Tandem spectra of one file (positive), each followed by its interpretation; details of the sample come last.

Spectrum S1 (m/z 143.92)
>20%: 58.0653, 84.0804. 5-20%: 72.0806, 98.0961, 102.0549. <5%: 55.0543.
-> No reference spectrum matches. Formula: undetermined. RT 9.5 min.

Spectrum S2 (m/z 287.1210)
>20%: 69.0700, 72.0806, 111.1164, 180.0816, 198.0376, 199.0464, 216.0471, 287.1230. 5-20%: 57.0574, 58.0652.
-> Reads as metal adduct ion. RT 8.3 min.

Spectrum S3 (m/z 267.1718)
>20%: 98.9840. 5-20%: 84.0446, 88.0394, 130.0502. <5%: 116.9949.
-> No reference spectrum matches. Formula: undetermined. Small ions: 130.0502 C5H8NO3+, 88.0394 C3H6NO2+, 84.0446 C4H6NO+. RT 7.0 min.

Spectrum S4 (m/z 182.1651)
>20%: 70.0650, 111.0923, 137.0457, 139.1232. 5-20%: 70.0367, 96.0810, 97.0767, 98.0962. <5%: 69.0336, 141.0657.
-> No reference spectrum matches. Formula: undetermined. Small ions: 139.1232 C8H15N2+, 98.0962 C6H12N+, 70.0650 C4H8N+. Commonly read as 70.0650 (proline immonium), though other structures fit. RT 9.3 min.

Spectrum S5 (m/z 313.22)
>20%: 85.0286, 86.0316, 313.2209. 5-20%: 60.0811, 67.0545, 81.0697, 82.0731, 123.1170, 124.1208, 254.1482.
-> The ion is C17H30NO4+. Class: Fatty Acyls. What was isolated is the M+1 isotope of that ion. RT 6.7 min.

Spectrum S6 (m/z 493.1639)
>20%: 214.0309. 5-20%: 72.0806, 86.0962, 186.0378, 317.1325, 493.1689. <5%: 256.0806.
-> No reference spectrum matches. Formula: undetermined. Small ions: 86.0962 C5H12N+, 72.0806 C4H10N+. RT 8.2 min.

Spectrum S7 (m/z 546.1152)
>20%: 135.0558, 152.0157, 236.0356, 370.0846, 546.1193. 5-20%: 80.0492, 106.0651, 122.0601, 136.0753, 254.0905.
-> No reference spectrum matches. Formula: undetermined. Small ions: 136.0753 C8H10NO+, 122.0601 C7H8NO+, 106.0651 C7H8N+. Commonly read as 136.0753 (tyrosine immonium), though other structures fit. RT 6.6 min.

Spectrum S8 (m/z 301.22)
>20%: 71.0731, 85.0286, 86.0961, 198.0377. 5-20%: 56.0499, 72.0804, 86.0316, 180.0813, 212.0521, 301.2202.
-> Best ion formula, uncertain: C16H30NO4+. What was isolated is the M+1 isotope of that ion. RT 6.7 min.

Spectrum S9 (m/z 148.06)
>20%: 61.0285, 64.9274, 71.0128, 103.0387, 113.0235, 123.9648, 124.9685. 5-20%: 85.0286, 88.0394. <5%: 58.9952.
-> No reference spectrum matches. Formula: undetermined. Small ions: 103.0387 C4H7O3+, 71.0128 C3H3O2+, 61.0285 C2H5O2+. RT 6.8 min.

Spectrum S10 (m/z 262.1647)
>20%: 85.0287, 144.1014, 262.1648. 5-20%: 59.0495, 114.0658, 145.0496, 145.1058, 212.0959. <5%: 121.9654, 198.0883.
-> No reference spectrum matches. Formula: undetermined. Small ions: 114.0658 C4H8N3O+, 85.0287 C4H5O2+, 59.0495 C3H7O+. RT 9.3 min.

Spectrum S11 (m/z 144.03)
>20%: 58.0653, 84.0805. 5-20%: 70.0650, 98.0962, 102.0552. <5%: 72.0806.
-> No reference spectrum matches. Formula: undetermined. RT 9.6 min.

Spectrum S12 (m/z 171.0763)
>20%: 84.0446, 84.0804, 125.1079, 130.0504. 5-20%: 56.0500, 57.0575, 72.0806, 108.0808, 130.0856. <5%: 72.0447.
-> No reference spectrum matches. Formula: undetermined. Small ions: 108.0808 C7H10N+, 84.0804 C5H10N+, 84.0446 C4H6NO+. Commonly read as 84.0804 (lysine or pipecolate immonium), 84.0446 (glutamate or glutamine fragment), though other structures fit. RT 9.8 min.

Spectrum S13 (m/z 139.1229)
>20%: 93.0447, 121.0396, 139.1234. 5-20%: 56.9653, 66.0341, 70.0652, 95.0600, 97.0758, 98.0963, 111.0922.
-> Possibly a dimer of the ion at 70.0652. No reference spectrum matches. Formula: undetermined. Small ions: 98.0963 C6H12N+, 97.0758 C5H9N2+, 70.0652 C4H8N+. Commonly read as 70.0652 (proline immonium), though other structures fit. RT 10.0 min.

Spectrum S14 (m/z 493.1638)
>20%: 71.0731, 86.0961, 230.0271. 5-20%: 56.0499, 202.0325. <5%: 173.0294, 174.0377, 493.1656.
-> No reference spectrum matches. Formula: undetermined. Small ions: 86.0961 C5H12N+, 56.0499 C3H6N+. Commonly read as 86.0961 (leucine or isoleucine immonium), though other structures fit. RT 8.7 min.

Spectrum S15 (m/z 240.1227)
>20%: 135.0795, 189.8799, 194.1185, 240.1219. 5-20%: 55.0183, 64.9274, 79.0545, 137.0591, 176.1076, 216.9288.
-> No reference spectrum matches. Formula: undetermined. Small ions: 79.0545 C6H7+, 55.0183 C3H3O+. RT 6.9 min.

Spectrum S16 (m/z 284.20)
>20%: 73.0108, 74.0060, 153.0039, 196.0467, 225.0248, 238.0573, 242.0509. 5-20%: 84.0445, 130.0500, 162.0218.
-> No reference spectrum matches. Formula: undetermined. Small ions: 84.0445 C4H6NO+. Commonly read as 84.0445 (glutamate or glutamine fragment), though other structures fit. RT 6.7 min.

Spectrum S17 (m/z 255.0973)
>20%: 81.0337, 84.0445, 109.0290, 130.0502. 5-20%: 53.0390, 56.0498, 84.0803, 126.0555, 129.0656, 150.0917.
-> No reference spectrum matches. Formula: undetermined. Small ions: 130.0502 C5H8NO3+, 84.0445 C4H6NO+, 81.0337 C5H5O+. Commonly read as 84.0445 (glutamate or glutamine fragment), though other structures fit. RT 7.0 min.

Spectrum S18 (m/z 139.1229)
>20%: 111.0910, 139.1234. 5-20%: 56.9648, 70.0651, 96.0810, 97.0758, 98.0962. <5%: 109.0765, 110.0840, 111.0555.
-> Possibly a dimer of the ion at 70.0651. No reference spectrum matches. Formula: undetermined. Small ions: 98.0962 C6H12N+, 97.0758 C5H9N2+, 70.0651 C4H8N+. Commonly read as 70.0651 (proline immonium), though other structures fit. RT 8.3 min.

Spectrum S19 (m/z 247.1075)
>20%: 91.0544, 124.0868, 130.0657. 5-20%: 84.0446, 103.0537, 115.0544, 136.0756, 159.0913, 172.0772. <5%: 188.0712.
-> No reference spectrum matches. Formula: undetermined. Small ions: 124.0868 C6H10N3+, 91.0544 C7H7+, 84.0446 C4H6NO+. Commonly read as 91.0544 (benzyl or tropylium), 84.0446 (glutamate or glutamine fragment), though other structures fit. RT 6.8 min.

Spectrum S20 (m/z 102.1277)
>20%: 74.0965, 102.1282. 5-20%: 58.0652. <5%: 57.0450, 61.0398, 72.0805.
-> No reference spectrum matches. Formula: undetermined. Small ions: 74.0965 C4H12N+, 72.0805 C4H10N+, 58.0652 C3H8N+. RT 9.7 min.

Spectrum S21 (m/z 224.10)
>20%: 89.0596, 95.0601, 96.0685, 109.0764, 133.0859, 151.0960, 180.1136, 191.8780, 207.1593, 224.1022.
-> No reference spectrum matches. Formula: undetermined. Small ions: 109.0764 C6H9N2+, 95.0601 C5H7N2+, 89.0596 C4H9O2+. Commonly read as 89.0596 (polyethylene glycol unit), though other structures fit. RT 7.2 min.

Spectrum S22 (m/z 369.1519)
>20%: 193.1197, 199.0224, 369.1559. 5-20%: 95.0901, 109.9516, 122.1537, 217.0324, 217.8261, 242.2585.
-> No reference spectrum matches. Formula: undetermined. RT 6.7 min.

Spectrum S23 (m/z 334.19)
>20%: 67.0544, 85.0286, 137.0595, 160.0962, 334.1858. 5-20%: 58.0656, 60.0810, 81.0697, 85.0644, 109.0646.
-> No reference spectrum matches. Formula: undetermined. Small ions: 109.0646 C7H9O+, 85.0286 C4H5O2+, 67.0544 C5H7+. Commonly read as 85.0286 (the acylcarnitine marker), though other structures fit. RT 10.6 min.

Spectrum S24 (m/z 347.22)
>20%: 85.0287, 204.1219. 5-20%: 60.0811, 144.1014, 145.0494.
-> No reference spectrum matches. Formula: undetermined. Small ions: 145.0494 C6H9O4+, 85.0287 C4H5O2+, 60.0811 C3H10N+. Commonly read as 85.0287 (the acylcarnitine marker), though other structures fit. RT 9.6 min.

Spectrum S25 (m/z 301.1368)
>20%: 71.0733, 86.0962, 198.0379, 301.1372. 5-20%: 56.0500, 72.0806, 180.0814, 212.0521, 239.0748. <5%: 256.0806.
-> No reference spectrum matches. Formula: undetermined. Small ions: 86.0962 C5H12N+, 72.0806 C4H10N+. Commonly read as 86.0962 (leucine or isoleucine immonium), though other structures fit. RT 5.8 min.

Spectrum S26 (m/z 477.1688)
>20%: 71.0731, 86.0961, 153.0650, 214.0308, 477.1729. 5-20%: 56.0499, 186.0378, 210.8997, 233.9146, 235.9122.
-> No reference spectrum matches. Formula: undetermined. Small ions: 86.0961 C5H12N+, 56.0499 C3H6N+. Commonly read as 86.0961 (leucine or isoleucine immonium), though other structures fit. RT 7.0 min.

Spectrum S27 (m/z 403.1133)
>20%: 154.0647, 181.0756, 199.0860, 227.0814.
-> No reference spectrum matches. Formula: undetermined. RT 7.1 min.

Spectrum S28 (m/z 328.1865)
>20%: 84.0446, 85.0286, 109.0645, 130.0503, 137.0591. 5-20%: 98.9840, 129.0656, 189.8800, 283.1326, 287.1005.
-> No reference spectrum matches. Formula: undetermined. Small ions: 130.0503 C5H8NO3+, 109.0645 C7H9O+, 85.0286 C4H5O2+. RT 6.5 min.

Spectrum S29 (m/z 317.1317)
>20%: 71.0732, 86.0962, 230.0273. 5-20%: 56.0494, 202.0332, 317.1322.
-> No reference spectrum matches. Formula: undetermined. Small ions: 86.0962 C5H12N+, 56.0494 C3H6N+. Commonly read as 86.0962 (leucine or isoleucine immonium), though other structures fit. RT 7.3 min.

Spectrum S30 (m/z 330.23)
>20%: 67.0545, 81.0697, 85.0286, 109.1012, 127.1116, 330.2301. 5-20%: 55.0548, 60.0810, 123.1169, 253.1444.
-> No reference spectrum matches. Formula: undetermined. Small ions: 109.1012 C8H13+, 85.0286 C4H5O2+, 67.0545 C5H7+. Commonly read as 85.0286 (the acylcarnitine marker), though other structures fit. RT 6.7 min.

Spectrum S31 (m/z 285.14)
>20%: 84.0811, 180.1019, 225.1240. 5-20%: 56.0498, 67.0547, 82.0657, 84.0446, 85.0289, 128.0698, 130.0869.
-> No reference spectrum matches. Formula: undetermined. Small ions: 85.0289 C4H5O2+, 84.0811 C5H10N+, 84.0446 C4H6NO+. Commonly read as 84.0811 (lysine or pipecolate immonium), though other structures fit. RT 6.7 min.

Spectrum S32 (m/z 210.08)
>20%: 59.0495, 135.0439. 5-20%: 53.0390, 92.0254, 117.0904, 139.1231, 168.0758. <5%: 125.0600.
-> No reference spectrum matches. Formula: undetermined. Small ions: 59.0495 C3H7O+, 53.0390 C4H5+. RT 6.7 min.

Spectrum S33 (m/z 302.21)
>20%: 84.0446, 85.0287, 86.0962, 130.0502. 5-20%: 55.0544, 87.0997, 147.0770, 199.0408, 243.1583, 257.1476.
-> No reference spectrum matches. Formula: undetermined. Small ions: 86.0962 C5H12N+, 85.0287 C4H5O2+, 84.0446 C4H6NO+. Commonly read as 86.0962 (leucine or isoleucine immonium), 84.0446 (glutamate or glutamine fragment), though other structures fit. RT 6.5 min.

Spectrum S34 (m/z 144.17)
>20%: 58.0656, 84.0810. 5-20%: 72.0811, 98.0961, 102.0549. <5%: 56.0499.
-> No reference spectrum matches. Formula: undetermined. RT 9.5 min.

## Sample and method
Sample origin: Homo sapiens
Instrument: Q Exactive
Study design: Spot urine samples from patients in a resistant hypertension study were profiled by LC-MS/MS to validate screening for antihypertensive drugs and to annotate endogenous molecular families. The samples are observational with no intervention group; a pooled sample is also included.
Run details: material: urine; clinical group: resistant hypertension patients; extract: chloroform/methanol/water (1:3:1); method: pHILIC, Q Exactive, positive mode MS/MS; smoking: NonSmoker
Study: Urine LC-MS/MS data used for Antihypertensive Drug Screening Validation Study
